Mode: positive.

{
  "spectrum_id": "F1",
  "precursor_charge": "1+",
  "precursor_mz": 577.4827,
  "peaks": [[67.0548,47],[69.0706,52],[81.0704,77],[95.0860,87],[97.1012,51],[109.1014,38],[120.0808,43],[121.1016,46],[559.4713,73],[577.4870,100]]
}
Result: By mass alone: 121.1016 C9H13+, 120.0808 C8H10N+, 109.1014 C8H13+, 97.1012 C7H13+, 95.0860 C7H11+, 81.0704 C6H9+, 67.0548 C5H7+. Commonly read as 120.0808 (phenylalanine immonium), though other structures fit. Eluted at 453 s.

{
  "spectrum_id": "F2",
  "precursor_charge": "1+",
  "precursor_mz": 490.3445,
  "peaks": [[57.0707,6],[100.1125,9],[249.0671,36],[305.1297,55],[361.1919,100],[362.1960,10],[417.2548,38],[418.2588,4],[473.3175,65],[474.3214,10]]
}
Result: Best ion formula, uncertain: C29H49NO3P+. This scan alone may not settle the call. Eluted at 450 s.

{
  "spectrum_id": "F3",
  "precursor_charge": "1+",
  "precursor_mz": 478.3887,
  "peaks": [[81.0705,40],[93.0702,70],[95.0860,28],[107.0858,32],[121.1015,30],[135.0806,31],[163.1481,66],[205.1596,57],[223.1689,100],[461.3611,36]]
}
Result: Best ion formula, uncertain: C29H52NO4+. Confidence 0.52. Eluted at 448 s.
Assigned peaks: 81.0705 C6H9+; 93.0702 C7H9+; 95.0860 C7H11+; 107.0858 C8H11+; 121.1015 C9H13+; 135.0806 C9H11O+; 163.1481 C12H19+; 205.1596 C14H21O+

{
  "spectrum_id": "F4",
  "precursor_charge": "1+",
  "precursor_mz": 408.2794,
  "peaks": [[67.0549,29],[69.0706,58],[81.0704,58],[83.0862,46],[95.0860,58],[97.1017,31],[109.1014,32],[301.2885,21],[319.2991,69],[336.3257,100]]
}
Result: By mass alone: 109.1014 C8H13+, 97.1017 C7H13+, 95.0860 C7H11+, 83.0862 C6H11+, 81.0704 C6H9+, 69.0706 C5H9+, 67.0549 C5H7+. Eluted at 453 s.

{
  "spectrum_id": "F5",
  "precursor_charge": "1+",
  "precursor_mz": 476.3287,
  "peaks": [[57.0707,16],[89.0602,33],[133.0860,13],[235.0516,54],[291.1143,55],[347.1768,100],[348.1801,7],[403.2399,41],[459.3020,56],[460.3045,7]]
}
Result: Best ion formula, uncertain: C28H47NO3P+. Eluted at 463 s.

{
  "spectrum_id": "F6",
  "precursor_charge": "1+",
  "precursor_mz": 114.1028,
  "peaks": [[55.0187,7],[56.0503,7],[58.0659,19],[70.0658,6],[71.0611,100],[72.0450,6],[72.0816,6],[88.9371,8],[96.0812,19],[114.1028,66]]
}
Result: Ion C5H12N3+, likely [M+H]+ of C5H11N3; structure open. Confidence 0.73. Eluted at 458 s.
Assigned peaks: 56.0503 C3H6N+; 58.0659 C3H8N+; 70.0658 C4H8N+; 71.0611 C3H7N2+; 72.0816 C4H10N+; 114.1028 precursor

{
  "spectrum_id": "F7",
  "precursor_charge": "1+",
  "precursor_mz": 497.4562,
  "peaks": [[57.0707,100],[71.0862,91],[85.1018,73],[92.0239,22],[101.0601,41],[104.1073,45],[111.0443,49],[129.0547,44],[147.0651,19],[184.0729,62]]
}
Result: By mass alone: 129.0547 C6H9O3+, 111.0443 C6H7O2+, 104.1073 C5H14NO+, 101.0601 C5H9O2+, 85.1018 C6H13+, 71.0862 C5H11+. Commonly read as 104.1073 (choline), though other structures fit. Eluted at 441 s.

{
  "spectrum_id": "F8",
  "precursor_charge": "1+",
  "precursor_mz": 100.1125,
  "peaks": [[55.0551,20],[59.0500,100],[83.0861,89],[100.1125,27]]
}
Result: Composition C6H14N+; not identified further. Confidence 0.97. Eluted at 455 s.
Assigned peaks: 55.0551 C4H7+; 83.0861 C6H11+; 100.1125 precursor

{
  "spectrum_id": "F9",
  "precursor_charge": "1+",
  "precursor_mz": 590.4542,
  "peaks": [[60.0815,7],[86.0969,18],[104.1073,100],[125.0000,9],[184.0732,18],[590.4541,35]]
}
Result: Ion C32H65NO6P+, likely [M+H]+ of C32H64NO6P; structure open. Class: Glycerophospholipids. Confidence 0.89. Eluted at 452 s.
Assigned peaks: 60.0815 C3H10N+; 86.0969 C5H12N+; 104.1073 C5H14NO+; 125.0000 C2H6O4P+; 184.0732 C5H15NO4P+; 590.4541 precursor

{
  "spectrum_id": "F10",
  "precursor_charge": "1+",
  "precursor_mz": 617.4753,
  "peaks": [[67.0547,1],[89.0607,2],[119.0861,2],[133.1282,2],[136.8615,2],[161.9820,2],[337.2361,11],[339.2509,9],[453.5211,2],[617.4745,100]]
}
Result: Best ion formula, uncertain: C36H66NaO6+. Confidence 0.74. Eluted at 442 s.
Assigned peaks: 67.0547 C5H7+; 119.0861 C9H11+; 337.2361 C18H34NaO4+; 339.2509 C18H36NaO4+; 617.4745 precursor

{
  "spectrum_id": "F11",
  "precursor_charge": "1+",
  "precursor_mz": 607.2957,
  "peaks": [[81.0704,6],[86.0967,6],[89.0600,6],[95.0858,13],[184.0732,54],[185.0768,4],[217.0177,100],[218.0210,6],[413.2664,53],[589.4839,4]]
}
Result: By mass alone: 95.0858 C7H11+, 89.0600 C4H9O2+, 86.0967 C5H12N+, 81.0704 C6H9+. Eluted at 465 s.

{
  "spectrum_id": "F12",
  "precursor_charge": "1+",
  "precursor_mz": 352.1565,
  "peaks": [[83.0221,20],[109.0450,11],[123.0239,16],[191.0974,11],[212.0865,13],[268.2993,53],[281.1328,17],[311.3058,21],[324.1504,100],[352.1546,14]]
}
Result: Unassigned. Eluted at 446 s.

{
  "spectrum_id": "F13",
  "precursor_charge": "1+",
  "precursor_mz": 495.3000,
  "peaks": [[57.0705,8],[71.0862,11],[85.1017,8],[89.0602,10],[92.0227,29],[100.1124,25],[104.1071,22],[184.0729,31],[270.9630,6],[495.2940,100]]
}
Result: By mass alone: 104.1071 C5H14NO+, 100.1124 C6H14N+, 89.0602 C4H9O2+, 85.1017 C6H13+, 71.0862 C5H11+, 57.0705 C4H9+. Commonly read as 104.1071 (choline), 89.0602 (polyethylene glycol unit), though other structures fit. Eluted at 458 s.

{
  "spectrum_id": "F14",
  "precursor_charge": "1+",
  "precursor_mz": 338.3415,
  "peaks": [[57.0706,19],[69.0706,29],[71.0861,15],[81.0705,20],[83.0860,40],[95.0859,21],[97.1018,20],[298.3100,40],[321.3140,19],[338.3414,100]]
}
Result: A weak lead: FA 22:1 amide, C22H43NO, [M+H]+. Confidence 0.56. Eluted at 446 s.
Assigned peaks: 57.0706 C4H9+; 69.0706 C5H9+; 71.0861 C5H11+; 81.0705 C6H9+; 83.0860 C6H11+; 95.0859 C7H11+; 97.1018 C7H13+; 338.3414 precursor

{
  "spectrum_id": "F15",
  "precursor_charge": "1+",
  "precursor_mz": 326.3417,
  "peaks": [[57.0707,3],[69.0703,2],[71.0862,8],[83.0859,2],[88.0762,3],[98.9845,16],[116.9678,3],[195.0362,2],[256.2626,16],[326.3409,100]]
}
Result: Composition C21H44NO+; not identified further. This scan alone may not settle the call. Eluted at 441 s.

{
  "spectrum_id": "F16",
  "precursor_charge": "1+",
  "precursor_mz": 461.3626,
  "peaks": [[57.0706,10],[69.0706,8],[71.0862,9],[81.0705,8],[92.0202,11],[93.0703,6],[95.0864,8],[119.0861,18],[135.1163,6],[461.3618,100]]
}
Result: Best ion formula, uncertain: C29H49O4+. Confidence 0.80. Eluted at 448 s.
Chance of each structure for C29H48O4 [M+H]+: CC(=O)OC1C(O)CCC2(C)C3CCC4(C)C(C(C)CCCC(C)C)CCC4C3CC3OC312 (14%); CC(C)CCCC(C)C1CCC2C3C(OCC(=O)O)C=C4CC(O)CCC4(C)C3CCC12C (12%); CC(=O)OC1CCC2(C)C3CCC4(C)C(C(C)CCCC(C)C)CCC4C3CC3OC32C1O (9%); CC(=O)OC1C(=O)C2(C)C(CCC3C4CCC(C(C)CCCC(C)C)C4(C)CCC32)CC1O (9%); CC(=O)OC1CCC2(C)C3CCC4(C)C(C(C)CCCC(C)C)CCC4C3CC(=O)C2(O)C1 (7%); not listed (49%)
Assigned peaks: 57.0706 C4H9+; 69.0706 C5H9+; 71.0862 C5H11+; 81.0705 C6H9+; 93.0703 C7H9+; 95.0864 C7H11+; 119.0861 C9H11+; 135.1163 C10H15+; 461.3618 precursor

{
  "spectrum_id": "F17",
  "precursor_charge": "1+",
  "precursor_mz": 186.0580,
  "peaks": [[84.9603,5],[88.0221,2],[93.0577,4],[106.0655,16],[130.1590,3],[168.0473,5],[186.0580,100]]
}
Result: Best ion formula, uncertain: C8H12NO2S+. Confidence 0.62. Eluted at 449 s.
Assigned peaks: 88.0221 C3H6NS+; 93.0577 C6H7N+•; 106.0655 C7H8N+; 168.0473 C8H10NOS+; 186.0580 precursor

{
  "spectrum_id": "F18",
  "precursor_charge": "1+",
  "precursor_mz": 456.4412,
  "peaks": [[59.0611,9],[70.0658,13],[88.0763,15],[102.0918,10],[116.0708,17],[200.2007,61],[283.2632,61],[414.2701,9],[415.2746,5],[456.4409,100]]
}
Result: Best ion formula, uncertain: C28H58NO3+. Confidence 0.89. Eluted at 463 s.
Assigned peaks: 200.2007 C12H26NO+; 283.2632 C18H35O2+; 456.4409 precursor

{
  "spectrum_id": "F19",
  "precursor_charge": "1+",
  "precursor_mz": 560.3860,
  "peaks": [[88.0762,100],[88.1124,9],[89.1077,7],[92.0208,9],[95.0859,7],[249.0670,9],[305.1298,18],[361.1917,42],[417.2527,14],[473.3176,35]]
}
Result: By mass alone: 95.0859 C7H11+, 89.1077 C4H13N2+, 88.1124 C5H14N+, 88.0762 C4H10NO+. Eluted at 452 s.

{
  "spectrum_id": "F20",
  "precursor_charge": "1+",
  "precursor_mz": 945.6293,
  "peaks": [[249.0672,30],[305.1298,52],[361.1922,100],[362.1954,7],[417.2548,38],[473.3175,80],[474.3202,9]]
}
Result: Best ion formula, uncertain: C58H91O6P2+. Class: Benzene and substituted derivatives. This ion alone may not settle the call. Confidence 0.71. Eluted at 452 s.
Assigned peaks: 249.0672 C13H14O3P+; 361.1922 C14H35O6P2+; 417.2548 C18H43O6P2+; 473.3175 C22H51O6P2+

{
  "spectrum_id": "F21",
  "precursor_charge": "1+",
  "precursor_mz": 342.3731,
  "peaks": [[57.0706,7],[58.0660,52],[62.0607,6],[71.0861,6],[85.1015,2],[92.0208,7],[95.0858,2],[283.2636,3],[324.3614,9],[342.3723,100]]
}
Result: Ion C22H48NO+, likely [M+H]+ of C22H47NO; structure open. Confidence 0.71. Eluted at 445 s.
Assigned peaks: 57.0706 C4H9+; 58.0660 C3H8N+; 62.0607 C2H8NO+; 71.0861 C5H11+; 85.1015 C6H13+; 95.0858 C7H11+; 342.3723 precursor

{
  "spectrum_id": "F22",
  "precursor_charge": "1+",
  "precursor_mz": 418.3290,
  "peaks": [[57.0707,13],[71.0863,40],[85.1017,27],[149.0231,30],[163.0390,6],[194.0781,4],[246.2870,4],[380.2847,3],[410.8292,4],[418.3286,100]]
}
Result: Ion C24H45NNaO3+, likely [M+Na]+ of C24H45NO3; structure open. This ion alone may not settle the call. Confidence 0.87. Eluted at 462 s.
Assigned peaks: 57.0707 C4H9+; 71.0863 C5H11+; 85.1017 C6H13+; 418.3286 precursor

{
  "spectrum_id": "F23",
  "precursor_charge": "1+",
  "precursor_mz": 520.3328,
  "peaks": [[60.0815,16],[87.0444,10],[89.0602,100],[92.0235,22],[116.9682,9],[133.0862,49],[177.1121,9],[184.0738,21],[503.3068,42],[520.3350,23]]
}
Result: Likely undecaethylene glycol, OCCOCCOCCOCCOCCOCCOCCOCCOCCOCCOCCO (C22H46O12, [M+NH4]+). Class: Organooxygen compounds. Confidence 0.82. Eluted at 442 s.
Chance of each structure for C22H46O12 [M+NH4]+: undecaethylene glycol, OCCOCCOCCOCCOCCOCCOCCOCCOCCOCCOCCO (82%); not listed (18%)
Assigned peaks: 87.0444 C4H7O2+; 89.0602 C4H9O2+ (piece *CCOCCO); 133.0862 C6H13O3+ (piece *CCOCCOCCO); 177.1121 C8H17O4+ (piece *CCOCCOCCOCCO); 184.0738 C9H12O4+•; 503.3068 C22H47O12+; 520.3350 precursor

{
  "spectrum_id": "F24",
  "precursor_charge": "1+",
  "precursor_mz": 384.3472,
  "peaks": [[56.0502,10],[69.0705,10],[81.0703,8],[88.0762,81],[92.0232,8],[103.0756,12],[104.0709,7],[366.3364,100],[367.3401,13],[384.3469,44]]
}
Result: Ion C23H46NO3+, likely [M+H]+ of C23H45NO3; structure open. Eluted at 442 s.

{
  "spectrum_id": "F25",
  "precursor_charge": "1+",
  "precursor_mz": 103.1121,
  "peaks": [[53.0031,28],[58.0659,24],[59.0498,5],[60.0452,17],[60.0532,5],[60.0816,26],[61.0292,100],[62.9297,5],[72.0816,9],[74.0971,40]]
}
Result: By mass alone: 74.0971 C4H12N+, 59.0498 C3H7O+. Eluted at 458 s.

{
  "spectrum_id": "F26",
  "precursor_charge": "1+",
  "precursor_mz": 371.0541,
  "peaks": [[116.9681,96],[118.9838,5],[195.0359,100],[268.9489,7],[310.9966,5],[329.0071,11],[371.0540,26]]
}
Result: Reads as metal adduct ion. Confidence 0.78. Eluted at 440 s.

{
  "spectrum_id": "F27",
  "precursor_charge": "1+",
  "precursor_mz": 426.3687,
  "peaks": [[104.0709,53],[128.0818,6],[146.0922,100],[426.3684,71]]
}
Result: By mass alone: 128.0818 C5H10N3O+, 104.0709 C4H10NO2+. Eluted at 446 s.

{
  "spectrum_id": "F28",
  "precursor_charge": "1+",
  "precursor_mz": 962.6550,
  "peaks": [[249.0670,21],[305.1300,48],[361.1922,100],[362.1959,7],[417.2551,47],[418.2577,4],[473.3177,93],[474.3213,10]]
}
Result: Best ion formula, uncertain: C58H94NO6P2+. Class: Benzene and substituted derivatives. This ion alone may not settle the call. Confidence 0.74. Eluted at 451 s.
Assigned peaks: 361.1922 C14H35O6P2+; 417.2551 C18H43O6P2+; 473.3177 C22H51O6P2+

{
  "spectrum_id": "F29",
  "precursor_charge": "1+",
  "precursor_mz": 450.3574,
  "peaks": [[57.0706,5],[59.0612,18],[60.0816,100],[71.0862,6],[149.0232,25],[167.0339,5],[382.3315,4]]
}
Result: Best ion formula, uncertain: C27H48NO4+. This ion alone may not settle the call. Confidence 0.68. Eluted at 464 s.
Assigned peaks: 57.0706 C4H9+; 71.0862 C5H11+; 149.0232 C8H5O3+; 167.0339 C8H7O4+; 382.3315 C23H44NO3+

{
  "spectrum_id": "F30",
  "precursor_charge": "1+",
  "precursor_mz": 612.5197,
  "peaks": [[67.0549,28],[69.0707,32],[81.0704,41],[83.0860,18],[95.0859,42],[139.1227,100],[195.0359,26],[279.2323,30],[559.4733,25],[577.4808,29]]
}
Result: Best ion formula, uncertain: C36H70NO6+. Confidence 0.79. Eluted at 447 s.
Assigned peaks: 67.0549 C5H7+; 69.0707 C5H9+; 81.0704 C6H9+; 83.0860 C6H11+; 95.0859 C7H11+; 279.2323 C18H31O2+; 559.4733 C36H63O4+

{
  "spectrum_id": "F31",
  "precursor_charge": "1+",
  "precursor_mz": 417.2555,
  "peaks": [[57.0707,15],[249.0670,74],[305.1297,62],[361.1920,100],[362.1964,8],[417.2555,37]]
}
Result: Ion C25H38O3P+, likely [M+H]+ of C25H37O3P; structure open. Eluted at 450 s.

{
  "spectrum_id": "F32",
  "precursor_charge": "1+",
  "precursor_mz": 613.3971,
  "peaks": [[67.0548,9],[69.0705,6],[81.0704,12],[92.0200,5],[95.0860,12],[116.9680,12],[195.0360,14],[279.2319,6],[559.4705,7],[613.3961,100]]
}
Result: Best ion formula, uncertain: C37H54N2NaO4+. This ion alone may not settle the call. Confidence 0.73. Eluted at 443 s.
Assigned peaks: 67.0548 C5H7+; 69.0705 C5H9+; 81.0704 C6H9+; 95.0860 C7H11+; 279.2319 C18H31O2+; 613.3961 precursor

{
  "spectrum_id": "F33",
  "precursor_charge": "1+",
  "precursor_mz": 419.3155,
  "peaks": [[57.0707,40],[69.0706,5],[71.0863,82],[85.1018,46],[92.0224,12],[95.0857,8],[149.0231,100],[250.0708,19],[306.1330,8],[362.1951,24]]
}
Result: Ion C26H43O4+, likely [M+H]+ of C26H42O4; structure open. Class: Benzene and substituted derivatives. Confidence 0.95. Eluted at 447 s.
Chance of each structure for C26H42O4 [M+H]+: Diisononyl phthalate, CC(C)CCCCCCOC(=O)c1ccccc1C(=O)OCCCCCCC(C)C (30%); Bis(3,5,5-trimethylhexyl) phthalate, CC(CCOC(=O)c1ccccc1C(=O)OCCC(C)CC(C)(C)C)CC(C)(C)C (4%); not listed (66%)
Assigned peaks: 57.0707 C4H9+; 69.0706 C5H9+; 71.0863 C5H11+; 85.1018 C6H13+; 95.0857 C7H11+; 149.0231 C8H5O3+

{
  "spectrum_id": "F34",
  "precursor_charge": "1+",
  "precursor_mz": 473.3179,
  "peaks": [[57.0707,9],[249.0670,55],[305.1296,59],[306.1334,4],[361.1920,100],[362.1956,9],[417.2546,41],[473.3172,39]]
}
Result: Ion C29H46O3P+, likely [M+H]+ of C29H45O3P; structure open. Eluted at 448 s.

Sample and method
Source: Homo sapiens
MS platform: Q-Exactive MS
Study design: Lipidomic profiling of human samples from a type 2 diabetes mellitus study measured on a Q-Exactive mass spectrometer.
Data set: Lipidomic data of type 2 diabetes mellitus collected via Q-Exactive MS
Tags: metabolomics
